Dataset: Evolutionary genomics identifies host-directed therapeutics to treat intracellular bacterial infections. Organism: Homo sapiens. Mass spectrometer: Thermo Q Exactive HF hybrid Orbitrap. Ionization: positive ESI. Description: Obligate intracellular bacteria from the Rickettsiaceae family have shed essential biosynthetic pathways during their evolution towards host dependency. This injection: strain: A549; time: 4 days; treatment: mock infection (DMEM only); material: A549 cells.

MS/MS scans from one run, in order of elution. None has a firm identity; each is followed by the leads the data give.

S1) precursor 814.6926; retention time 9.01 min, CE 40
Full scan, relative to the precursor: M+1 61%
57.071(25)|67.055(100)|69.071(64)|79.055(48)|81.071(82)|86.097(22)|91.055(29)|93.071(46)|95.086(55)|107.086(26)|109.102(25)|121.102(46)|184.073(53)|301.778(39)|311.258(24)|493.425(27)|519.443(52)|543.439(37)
Low-mass fragments fit 121.102 C9H13+, 109.102 C8H13+, 107.086 C8H11+, 95.086 C7H11+, 93.071 C7H9+, 91.055 C7H7+, 86.097 C5H12N+, 81.071 C6H9+, 79.055 C6H7+, 69.071 C5H9+, 67.055 C5H7+. Possible markers: 91.055 (benzyl or tropylium).

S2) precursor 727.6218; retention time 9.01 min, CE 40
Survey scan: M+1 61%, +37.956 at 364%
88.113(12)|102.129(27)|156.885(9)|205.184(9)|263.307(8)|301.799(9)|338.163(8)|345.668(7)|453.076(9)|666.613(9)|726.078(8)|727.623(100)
Composition C45H84NaO5+; not identified further. Another ion of the same compound would help confirm this.

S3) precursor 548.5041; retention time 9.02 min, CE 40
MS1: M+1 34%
57.071(9) <C4H9+>|69.071(8) <C5H9+>|71.086(8) <C5H11+>|102.128(7)|107.050(100) <C7H7O+>|149.060(53) <C9H9O2+>|163.112(15) <C11H15O+>|167.071(16) <C9H11O3+>|205.121(6)|228.188(6)|413.806(5)|419.353(12)
Likely Irganox 1076, CCCCCCCCCCCCCCCCCCOC(=O)CCc1cc(C(C)(C)C)c(O)c(C(C)(C)C)c1 or a close isomer (C35H62O3, [M+NH4]+). Class: Fatty Acyls.
Chance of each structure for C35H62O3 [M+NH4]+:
Irganox 1076, CCCCCCCCCCCCCCCCCCOC(=O)CCc1cc(C(C)(C)C)c(O)c(C(C)(C)C)c1 (81%)
none of these (19%)

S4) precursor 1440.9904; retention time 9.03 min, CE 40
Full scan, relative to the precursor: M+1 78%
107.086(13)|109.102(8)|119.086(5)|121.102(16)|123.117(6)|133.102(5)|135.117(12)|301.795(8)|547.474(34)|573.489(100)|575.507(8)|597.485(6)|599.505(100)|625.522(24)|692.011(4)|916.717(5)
Ion formula probably C79H144NO17P2+. Some main peaks are unassigned, so the spectrum may be mixed.

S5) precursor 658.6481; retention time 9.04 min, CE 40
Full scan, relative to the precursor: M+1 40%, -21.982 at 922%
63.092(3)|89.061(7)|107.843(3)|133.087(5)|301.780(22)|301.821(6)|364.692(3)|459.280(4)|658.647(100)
Low-mass fragments fit 133.087 C6H13O3+, 89.061 C4H9O2+. Possible markers: 133.087 (polyethylene glycol unit), 89.061 (polyethylene glycol unit).

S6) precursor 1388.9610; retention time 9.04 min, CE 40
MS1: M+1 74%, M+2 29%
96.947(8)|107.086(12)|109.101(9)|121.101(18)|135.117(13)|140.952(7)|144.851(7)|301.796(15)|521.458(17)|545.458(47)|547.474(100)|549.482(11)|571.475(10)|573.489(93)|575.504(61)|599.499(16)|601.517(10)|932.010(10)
Ion formula probably C75H140NO17P2+. Another ion of the same compound would help confirm this. Some main peaks are unassigned, so the spectrum may be mixed.

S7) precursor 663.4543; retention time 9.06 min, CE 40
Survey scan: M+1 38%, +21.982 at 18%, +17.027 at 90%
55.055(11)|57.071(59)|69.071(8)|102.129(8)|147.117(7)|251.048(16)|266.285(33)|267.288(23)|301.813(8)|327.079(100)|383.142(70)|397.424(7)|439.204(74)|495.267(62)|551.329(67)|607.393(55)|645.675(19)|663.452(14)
Low-mass fragments fit 147.117 C11H15+, 102.129 C6H16N+, 69.071 C5H9+, 57.071 C4H9+.

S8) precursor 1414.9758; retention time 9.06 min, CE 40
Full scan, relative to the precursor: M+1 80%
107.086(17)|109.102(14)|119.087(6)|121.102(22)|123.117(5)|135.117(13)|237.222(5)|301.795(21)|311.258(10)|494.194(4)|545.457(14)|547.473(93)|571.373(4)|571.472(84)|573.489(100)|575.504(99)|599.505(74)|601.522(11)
Ion formula probably C77H142NO17P2+. Some main peaks are unassigned, so the spectrum may be mixed.

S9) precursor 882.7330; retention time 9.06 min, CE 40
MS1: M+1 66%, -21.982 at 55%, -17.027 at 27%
67.055(8) <C5H7+>|69.071(8) <C5H9+>|79.055(7) <C6H7+>|81.071(29) <C6H9+>|93.071(9) <C7H9+>|95.086(17) <C7H11+>|105.071(5) <C8H9+>|107.086(8) <C8H11+>|109.102(10) <C8H13+>|121.102(8) <C9H13+>|123.117(6) <C9H15+>|135.117(5) <C10H15+>|149.133(5) <C11H17+>|151.076(12) <C9H11O2+>|154.063(16) <C8H10O3+•>|169.086(9) <C9H13O3+>|182.058(8)|197.081(100) <C10H13O4+>
[M+NH4]+ of C59H92O4; best candidate, uncertain: Ubiquinol, COc1c(O)c(C)c(CC=C(C)CCC=C(C)CCC=C(C)CCC=C(C)CCC=C(C)CCC=C(C)CCC=C(C)CCC=C(C)CCC=C(C)CCC=C(C)C)c(O)c1OC.
Chance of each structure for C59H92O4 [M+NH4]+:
Ubiquinol, COc1c(O)c(C)c(CC=C(C)CCC=C(C)CCC=C(C)CCC=C(C)CCC=C(C)CCC=C(C)CCC=C(C)CCC=C(C)CCC=C(C)CCC=C(C)C)c(O)c1OC (70%)
none of these (30%)

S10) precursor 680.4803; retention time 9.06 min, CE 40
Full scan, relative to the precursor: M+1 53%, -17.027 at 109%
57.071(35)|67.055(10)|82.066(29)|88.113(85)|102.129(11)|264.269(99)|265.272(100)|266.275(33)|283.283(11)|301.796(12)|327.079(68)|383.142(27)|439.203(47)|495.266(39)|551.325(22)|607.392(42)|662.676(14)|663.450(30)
Ion formula probably C42H67NO4P+.

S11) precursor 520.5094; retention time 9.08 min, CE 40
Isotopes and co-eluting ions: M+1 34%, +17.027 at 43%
55.055(37) <C4H7+>|57.071(21) <C4H9+>|67.055(36) <C5H7+>|69.071(26) <C5H9+>|79.055(27) <C6H7+>|81.071(27) <C6H9+>|82.066(22) <C5H8N+>|83.086(17) <C6H11+>|93.071(30) <C7H9+>|95.086(22) <C7H11+>|97.102(13) <C7H13+>|102.129(16) <C6H16N+>|107.086(11) <C8H11+>|264.269(97)|280.264(36)|301.785(19)|502.500(71)|520.511(100) <C34H66NO2+ (precursor)>
Composition C34H66NO2+; not identified further.

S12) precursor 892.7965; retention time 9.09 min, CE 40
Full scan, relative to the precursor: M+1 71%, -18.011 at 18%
67.055(67) <C5H7+>|69.071(57) <C5H9+>|79.055(26) <C6H7+>|81.071(68) <C6H9+>|83.086(34) <C6H11+>|93.071(25) <C7H9+>|95.086(61) <C7H11+>|97.102(18) <C7H13+>|107.086(18) <C8H11+>|109.102(24) <C8H13+>|121.102(20) <C9H13+>|135.117(18) <C10H15+>|301.772(22)|301.814(20)|575.505(100)|577.516(21)|601.520(16)|603.539(62) <C39H71O4+>
Ion formula probably C55H106NO7+.

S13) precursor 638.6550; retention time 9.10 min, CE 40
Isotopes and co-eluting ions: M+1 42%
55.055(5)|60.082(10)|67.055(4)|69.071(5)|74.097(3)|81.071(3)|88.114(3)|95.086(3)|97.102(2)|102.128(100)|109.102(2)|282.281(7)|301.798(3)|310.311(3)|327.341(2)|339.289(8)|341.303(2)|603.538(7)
Ranked ion formulas (unconfirmed): C40H84N3O2+, score 0.10. Low-mass fragments fit 102.128 C6H16N+.

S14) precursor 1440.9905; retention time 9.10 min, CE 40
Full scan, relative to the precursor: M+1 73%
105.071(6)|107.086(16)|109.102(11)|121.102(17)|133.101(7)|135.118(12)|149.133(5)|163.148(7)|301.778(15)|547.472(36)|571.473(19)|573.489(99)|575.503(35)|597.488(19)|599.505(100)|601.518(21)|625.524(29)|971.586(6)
Ion formula probably C79H144NO17P2+. Some main peaks are unassigned, so the spectrum may be mixed.

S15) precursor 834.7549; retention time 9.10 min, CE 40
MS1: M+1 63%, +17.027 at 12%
69.071(2)|71.086(6) <C5H11+>|88.113(100)|98.051(1)|102.128(2)|111.917(2)|145.102(1)|169.080(1)|243.182(1)|291.810(1)|301.785(2)|329.829(2)|466.300(2)
Ion formula probably C52H100NO6+. Class: Glycerolipids.
